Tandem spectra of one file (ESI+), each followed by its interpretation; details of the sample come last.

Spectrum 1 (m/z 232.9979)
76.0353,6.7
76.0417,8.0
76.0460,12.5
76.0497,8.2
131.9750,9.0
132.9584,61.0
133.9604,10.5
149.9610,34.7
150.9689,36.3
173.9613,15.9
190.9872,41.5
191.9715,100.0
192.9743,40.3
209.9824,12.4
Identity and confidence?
Reads as inorganic or metal-containing ion. Confidence 0.80. It comes off at 5.5 min.

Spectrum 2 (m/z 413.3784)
149.0962,100.0 (C10H13O+)
151.0759,3.2
174.1048,3.3
175.1121,11.9 (C12H15O+)
189.1274,78.0 (C13H17O+)
203.1436,3.6
413.3794,7.9 (C29H49O+ precursor)
Which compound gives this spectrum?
[M+H-H2O]+ of C29H50O2; a weak lead is alpha-Tocopherol, Cc1c(C)c2c(c(C)c1O)CCC(C)(CCCC(C)CCCC(C)CCCC(C)C)O2 or something close to it. Class: Prenol lipids. Confidence 0.62. It comes off at 8.5 min.
Possible structures (probability): alpha-Tocopherol, Cc1c(C)c2c(c(C)c1O)CCC(C)(CCCC(C)CCCC(C)CCCC(C)C)O2 as [M+H-H2O]+: 0.62; 2,5,7,8-tetramethyl-2-(4,8,12-trimethyltridecyl)chromene, Cc1cc(C)c2c(c1C)OC(C)(CCCC(C)CCCC(C)CCCC(C)C)C=C2 as [M+H]+ (in silico): 0.04; 2-hexadecyl-2,5,7,8-tetramethyl-3,4-dihydrochromen-6-ol, CCCCCCCCCCCCCCCCC1(C)CCc2c(C)c(O)c(C)c(C)c2O1 as [M+H-H2O]+: 0.03; Cc1cc(C)c2c(c1C)OC(C)(CCCC(C)CCCC(C)CCCC(C)C)C(O)C2 as [M+H-H2O]+: 0.03; Cc1c(C)c2c(c(C)c1O)CC(C)(CCCC(C)CCCC(C)CCCC(C)C)OC2 as [M+H-H2O]+: 0.03; something else: 0.25

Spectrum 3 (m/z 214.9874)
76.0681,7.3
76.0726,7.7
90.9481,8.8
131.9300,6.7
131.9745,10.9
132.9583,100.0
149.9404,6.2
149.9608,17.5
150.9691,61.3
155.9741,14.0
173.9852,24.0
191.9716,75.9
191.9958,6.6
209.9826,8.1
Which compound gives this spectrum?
Reads as inorganic or metal-containing ion. Confidence 0.80. It comes off at 6.7 min.

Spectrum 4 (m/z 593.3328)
271.1446,3.3
285.1600,7.6 (C17H21N2O2+)
343.1654,40.9 (C19H23N2O4+)
344.1730,100.0 (C19H24N2O4+•)
468.2495,16.8 (C26H34N3O5+)
469.2574,7.7
593.3334,59.8 (C33H45N4O6+ precursor)
Annotation?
Likely formula C33H44N4O6 ([M+H]+, ion C33H45N4O6+). Class: Tetrapyrroles and derivatives. Confidence 0.74. It comes off at 5.6 min.
Possible structures for C33H44N4O6 [M+H]+ (probability): CCC1=C(C)C(Cc2[nH]c(C=C3N=C(CC4NC(=O)C(C)C4CC)C(C)=C3CCC(=O)O)c(CCC(=O)O)c2C)NC1=O (in silico): 0.16; something else: 0.84

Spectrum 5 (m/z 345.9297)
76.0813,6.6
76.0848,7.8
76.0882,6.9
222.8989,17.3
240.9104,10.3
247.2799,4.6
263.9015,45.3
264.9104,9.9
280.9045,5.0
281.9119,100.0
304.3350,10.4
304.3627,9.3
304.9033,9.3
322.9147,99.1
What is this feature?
Reads as inorganic or metal-containing ion. Confidence 0.80. It comes off at 6.2 min.

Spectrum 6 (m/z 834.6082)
147.1167,4.3 (C11H15+)
159.1168,12.0 (C12H15+)
161.1326,6.4 (C12H17+)
173.1325,4.0 (C13H17+)
213.1645,3.4
319.2402,4.7
337.2523,13.8 (C24H33O+)
355.2631,100.0 (C24H35O2+)
373.2738,63.7 (C24H37O3+)
391.2837,6.5
426.3217,4.9 (C24H44NO5+)
Best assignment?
Ion formula probably C48H84NO10+. Confidence 0.62. It comes off at 6.8 min.

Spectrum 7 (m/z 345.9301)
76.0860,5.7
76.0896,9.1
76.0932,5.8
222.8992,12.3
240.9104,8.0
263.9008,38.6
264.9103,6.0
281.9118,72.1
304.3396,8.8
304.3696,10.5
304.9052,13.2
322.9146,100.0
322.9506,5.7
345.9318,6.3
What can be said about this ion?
Reads as inorganic or metal-containing ion. Confidence 0.80. It comes off at 6.8 min.

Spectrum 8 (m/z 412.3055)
76.0892,3.6
159.1177,4.4 (C12H15+)
213.1287,4.7 (C15H17O+)
213.1644,4.1 (C16H21+)
231.1386,4.7
281.2271,6.9 (C21H29+)
304.3520,4.7
305.2284,3.5
323.2371,11.0 (C23H31O+ loss of H11NO4)
341.2475,100.0 (C23H33O2+ loss of H9NO3)
359.2580,38.2 (C23H35O3+ loss of 2 H2O + NH3)
Best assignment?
Tentatively Norcholic acid, CC(CC(=O)O)C1CCC2C3C(O)CC4CC(O)CCC4(C)C3CC(O)C12C (C23H38O5, [M+NH4]+). Class: Steroids and steroid derivatives. Confidence 0.53. It comes off at 6.8 min.
Possible structures for C23H38O5 [M+NH4]+ (probability): Norcholic acid, CC(CC(=O)O)C1CCC2C3C(O)CC4CC(O)CCC4(C)C3CC(O)C12C: 0.53; CC(CCC(=O)O)C1CCC2C1C(O)CC1C2C(O)CC2CC(O)CCC21C: 0.08; CC(CCC(=O)O)C1CCC2C3C(O)CC4CC(O)CCC4C3CC(O)C12C: 0.05; Noravicholic acid, CC(CC(=O)O)C1C(O)CC2C3C(O)CC4CC(O)CCC4(C)C3CCC21C: 0.04; CC(CCC(=O)O)C1C(O)CC2C1CCC1C2C(O)CC2CC(O)CCC21C: 0.04; something else: 0.26

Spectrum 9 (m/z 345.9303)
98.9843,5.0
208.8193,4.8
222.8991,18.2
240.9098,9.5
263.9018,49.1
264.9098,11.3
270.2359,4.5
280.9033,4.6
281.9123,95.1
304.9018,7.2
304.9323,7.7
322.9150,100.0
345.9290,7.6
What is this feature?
Reads as inorganic or metal-containing ion. Confidence 0.80. It comes off at 7.6 min.

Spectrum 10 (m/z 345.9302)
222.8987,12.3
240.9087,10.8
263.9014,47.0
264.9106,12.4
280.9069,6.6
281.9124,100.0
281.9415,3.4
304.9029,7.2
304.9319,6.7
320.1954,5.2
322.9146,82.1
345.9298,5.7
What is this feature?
Reads as inorganic or metal-containing ion. Confidence 0.80. It comes off at 8.3 min.

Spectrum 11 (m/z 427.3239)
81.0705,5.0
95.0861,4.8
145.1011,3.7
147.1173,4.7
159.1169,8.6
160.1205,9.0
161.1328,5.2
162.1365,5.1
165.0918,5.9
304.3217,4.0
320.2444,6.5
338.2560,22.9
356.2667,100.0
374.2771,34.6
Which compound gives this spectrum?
The ion is C24H44NO5+. What was isolated is the M+1 isotope of that ion. It comes off at 6.8 min.

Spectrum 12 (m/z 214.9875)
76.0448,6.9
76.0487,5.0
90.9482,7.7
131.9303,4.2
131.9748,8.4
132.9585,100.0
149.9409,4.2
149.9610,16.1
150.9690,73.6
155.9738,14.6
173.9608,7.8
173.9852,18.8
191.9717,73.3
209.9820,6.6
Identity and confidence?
Reads as inorganic or metal-containing ion. Confidence 0.80. It comes off at 5.4 min.

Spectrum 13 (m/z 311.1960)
76.0469,5.9
76.0536,5.8
76.0587,8.3
76.0626,6.7
99.0809,6.2 (C6H11O+)
108.0451,3.8
122.8441,3.9
160.0735,3.5
168.1383,100.0 (C10H18NO+)
179.0703,7.8 (C10H11O3+)
196.1333,77.0 (C11H18NO2+)
304.1386,4.6
304.2103,14.3
304.2476,11.0
Which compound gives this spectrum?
Likely formula C16H26N2O4 ([M+H]+, ion C16H27N2O4+). Confidence 0.81. It comes off at 5.7 min.

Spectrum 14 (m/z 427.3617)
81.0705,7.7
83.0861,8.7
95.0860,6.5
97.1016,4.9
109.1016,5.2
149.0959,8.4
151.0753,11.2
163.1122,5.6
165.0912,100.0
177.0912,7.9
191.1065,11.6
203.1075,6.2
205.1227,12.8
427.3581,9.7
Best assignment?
Unassigned. It comes off at 8.7 min.

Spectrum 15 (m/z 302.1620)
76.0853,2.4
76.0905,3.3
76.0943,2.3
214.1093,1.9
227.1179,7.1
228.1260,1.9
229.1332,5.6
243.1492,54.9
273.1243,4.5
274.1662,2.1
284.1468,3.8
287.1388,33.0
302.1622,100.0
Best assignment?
No annotation. It comes off at 6.9 min.

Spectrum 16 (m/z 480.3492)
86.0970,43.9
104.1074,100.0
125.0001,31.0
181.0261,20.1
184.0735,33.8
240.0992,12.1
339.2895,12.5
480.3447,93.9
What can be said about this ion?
Not annotated. It comes off at 7.7 min.

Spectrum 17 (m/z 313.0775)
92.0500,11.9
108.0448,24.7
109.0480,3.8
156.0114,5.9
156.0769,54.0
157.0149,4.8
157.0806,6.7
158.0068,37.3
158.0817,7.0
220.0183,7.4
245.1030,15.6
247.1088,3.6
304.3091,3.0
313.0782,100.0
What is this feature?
Unknown. It comes off at 6.1 min.

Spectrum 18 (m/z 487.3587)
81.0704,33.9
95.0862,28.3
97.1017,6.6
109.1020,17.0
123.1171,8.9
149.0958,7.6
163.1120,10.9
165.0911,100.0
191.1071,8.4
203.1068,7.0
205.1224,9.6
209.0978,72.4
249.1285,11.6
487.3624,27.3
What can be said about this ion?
No confident match or formula. It comes off at 8.6 min.

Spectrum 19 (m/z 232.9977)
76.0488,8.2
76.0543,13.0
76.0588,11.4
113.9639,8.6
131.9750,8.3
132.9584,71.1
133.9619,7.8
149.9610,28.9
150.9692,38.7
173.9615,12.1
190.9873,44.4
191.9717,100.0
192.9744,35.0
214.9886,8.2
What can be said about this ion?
Reads as inorganic or metal-containing ion. Confidence 0.80. It comes off at 5.8 min.

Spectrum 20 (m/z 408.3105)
145.1013,12.2 (C11H13+)
159.1168,5.1 (C12H15+)
201.1646,4.2 (C15H21+)
213.1632,5.3
215.1795,5.8 (C16H23+)
227.1791,3.9
245.1532,5.2
309.2576,34.9 (C23H33+ loss of CH9NO4)
319.2417,5.9 (C24H31+ loss of H11NO4)
327.2683,4.5 (C23H35O+ loss of CH7NO3)
337.2528,12.2 (C24H33O+ loss of H9NO3)
355.2631,100.0 (C24H35O2+ loss of 2 H2O + NH3)
373.2737,59.0 (C24H37O3+ loss of H2O + NH3)
391.2842,7.1 (C24H39O4+ loss of NH3)
Which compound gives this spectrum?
[M+NH4]+ of C24H38O4; a weak lead is 7alpha-hydroxy-3-oxo-5beta-cholan-24-oate, CC(CCC(=O)O)C1CCC2C3C(O)CC4CC(=O)CCC4(C)C3CCC12C or something close to it. Class: Steroids and steroid derivatives. Confidence 0.67. It comes off at 7.5 min.
Possible structures for C24H38O4 [M+NH4]+ (probability): Apocholic acid, CC(CCC(=O)O)C1CCC2=C3CCC4CC(O)CCC4(C)C3CC(O)C21C: 0.30; 7alpha-hydroxy-3-oxo-5beta-cholan-24-oate, CC(CCC(=O)O)C1CCC2C3C(O)CC4CC(=O)CCC4(C)C3CCC12C: 0.12; something else: 0.58

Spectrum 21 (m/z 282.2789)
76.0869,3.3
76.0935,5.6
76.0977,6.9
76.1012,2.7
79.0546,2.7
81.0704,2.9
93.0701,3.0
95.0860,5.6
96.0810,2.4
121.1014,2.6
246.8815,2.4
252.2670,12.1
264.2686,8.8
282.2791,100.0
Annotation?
The ion is C18H36NO+. It comes off at 7.1 min.

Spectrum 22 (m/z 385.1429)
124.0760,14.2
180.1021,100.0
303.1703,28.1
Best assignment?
Tentative formulas, best first: C17H25N2O6S+ (90% of fragment height). It comes off at 6.2 min.

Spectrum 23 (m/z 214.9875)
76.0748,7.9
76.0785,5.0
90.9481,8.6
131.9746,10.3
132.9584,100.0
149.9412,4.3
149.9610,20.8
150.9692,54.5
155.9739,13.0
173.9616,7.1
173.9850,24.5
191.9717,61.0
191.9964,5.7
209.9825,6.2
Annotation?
Reads as inorganic or metal-containing ion. Confidence 0.80. It comes off at 6.1 min.

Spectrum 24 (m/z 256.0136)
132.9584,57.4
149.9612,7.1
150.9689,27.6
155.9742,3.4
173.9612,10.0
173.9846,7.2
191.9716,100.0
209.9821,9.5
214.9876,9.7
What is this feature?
Reads as inorganic or metal-containing ion. Confidence 0.80. It comes off at 6.1 min.

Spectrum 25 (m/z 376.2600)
95.0863,5.0 (C7H11+)
150.0677,25.2 (C9H10O2+•)
151.0754,95.0 (C9H11O2+)
152.0818,10.2 (C7H10N3O+)
164.0830,5.4 (C8H10N3O+)
173.0966,7.8 (C12H13O+)
175.1123,4.9 (C12H15O+)
177.0912,4.7 (C11H13O2+)
187.1118,17.6 (C13H15O+)
189.0914,12.1 (C12H13O2+)
191.1066,31.7 (C12H15O2+)
330.2555,24.3 (C20H32N3O+ loss of CH2O2)
358.2495,33.0 (C21H32N3O2+ loss of H2O)
376.2610,100.0 (C21H34N3O3+ precursor)
Which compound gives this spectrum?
Likely formula C21H33N3O3 ([M+H]+, ion C21H34N3O3+). Confidence 0.70. It comes off at 7.9 min.

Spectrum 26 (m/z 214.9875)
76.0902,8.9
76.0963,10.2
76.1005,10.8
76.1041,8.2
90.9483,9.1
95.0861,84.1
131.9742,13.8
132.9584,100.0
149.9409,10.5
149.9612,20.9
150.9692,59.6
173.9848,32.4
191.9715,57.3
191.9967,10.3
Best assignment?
Reads as inorganic or metal-containing ion. Confidence 0.80. It comes off at 7.0 min.

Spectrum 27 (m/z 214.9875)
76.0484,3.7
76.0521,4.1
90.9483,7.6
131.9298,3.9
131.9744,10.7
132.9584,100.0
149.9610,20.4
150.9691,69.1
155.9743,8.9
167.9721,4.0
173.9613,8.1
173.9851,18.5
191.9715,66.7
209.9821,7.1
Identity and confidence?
Reads as inorganic or metal-containing ion. Confidence 0.80. It comes off at 5.0 min.

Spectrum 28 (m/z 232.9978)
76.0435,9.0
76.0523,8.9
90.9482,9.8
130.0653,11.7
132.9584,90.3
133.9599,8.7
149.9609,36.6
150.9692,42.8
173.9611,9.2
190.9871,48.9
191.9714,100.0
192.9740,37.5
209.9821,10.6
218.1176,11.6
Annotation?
Reads as inorganic or metal-containing ion. Confidence 0.80. It comes off at 5.0 min.

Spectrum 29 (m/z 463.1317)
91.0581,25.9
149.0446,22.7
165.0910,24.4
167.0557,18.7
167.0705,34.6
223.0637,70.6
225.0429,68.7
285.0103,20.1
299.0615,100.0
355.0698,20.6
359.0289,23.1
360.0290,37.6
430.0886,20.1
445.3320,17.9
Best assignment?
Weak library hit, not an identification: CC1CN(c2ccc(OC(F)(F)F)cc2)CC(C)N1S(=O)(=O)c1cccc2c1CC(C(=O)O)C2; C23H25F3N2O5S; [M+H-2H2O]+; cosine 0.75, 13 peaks. It comes off at 8.2 min.

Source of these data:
Source: Mus musculus
MS platform: Q Exactive
Study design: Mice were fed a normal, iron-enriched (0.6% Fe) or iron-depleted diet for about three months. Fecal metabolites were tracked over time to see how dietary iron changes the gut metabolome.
This injection: health: healthy; method: C18 reverse phase, positive ESI, Q Exactive; material: feces; extract: methanol-water (4:1)
Study: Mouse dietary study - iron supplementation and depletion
Keywords: Dietary study, iron, metals
